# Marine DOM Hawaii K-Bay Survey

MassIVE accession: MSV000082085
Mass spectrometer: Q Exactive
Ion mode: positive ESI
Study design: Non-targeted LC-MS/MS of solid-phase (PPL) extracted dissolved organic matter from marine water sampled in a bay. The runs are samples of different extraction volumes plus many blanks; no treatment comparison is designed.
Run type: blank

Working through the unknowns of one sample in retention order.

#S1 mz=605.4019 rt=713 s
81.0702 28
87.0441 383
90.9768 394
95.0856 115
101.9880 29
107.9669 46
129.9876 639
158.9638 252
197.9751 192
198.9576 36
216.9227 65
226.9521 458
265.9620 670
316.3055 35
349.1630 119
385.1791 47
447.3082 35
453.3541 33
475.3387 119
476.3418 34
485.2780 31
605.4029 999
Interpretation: No annotation.

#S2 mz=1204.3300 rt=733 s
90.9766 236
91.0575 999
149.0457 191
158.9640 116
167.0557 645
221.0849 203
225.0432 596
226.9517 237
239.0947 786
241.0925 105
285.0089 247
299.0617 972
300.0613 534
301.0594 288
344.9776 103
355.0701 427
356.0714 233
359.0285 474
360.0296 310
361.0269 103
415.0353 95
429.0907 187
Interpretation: Reads as siloxane background ion.

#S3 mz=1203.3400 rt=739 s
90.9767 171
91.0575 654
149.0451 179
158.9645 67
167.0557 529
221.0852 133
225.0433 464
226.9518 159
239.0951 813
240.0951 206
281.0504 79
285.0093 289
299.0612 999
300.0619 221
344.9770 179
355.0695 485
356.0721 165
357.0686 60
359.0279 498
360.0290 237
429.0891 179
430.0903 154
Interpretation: Reads as siloxane background ion.

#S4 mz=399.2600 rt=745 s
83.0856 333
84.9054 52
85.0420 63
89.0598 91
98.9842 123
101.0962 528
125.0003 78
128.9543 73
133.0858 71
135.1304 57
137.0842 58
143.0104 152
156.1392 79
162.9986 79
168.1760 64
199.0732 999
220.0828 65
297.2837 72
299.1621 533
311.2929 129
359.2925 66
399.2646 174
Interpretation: Unassigned.

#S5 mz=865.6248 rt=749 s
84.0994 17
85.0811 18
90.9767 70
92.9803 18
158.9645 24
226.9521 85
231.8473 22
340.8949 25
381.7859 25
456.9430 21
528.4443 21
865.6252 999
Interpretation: Ion formula probably C44H90NaO14+. Another ion of the same compound would help confirm this.

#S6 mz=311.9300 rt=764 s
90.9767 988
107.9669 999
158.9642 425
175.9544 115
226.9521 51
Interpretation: Reads as inorganic or metal-containing ion.

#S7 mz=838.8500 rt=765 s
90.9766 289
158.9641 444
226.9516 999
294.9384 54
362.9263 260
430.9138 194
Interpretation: Likely salt cluster ion: C12H8O20F6Na11+.
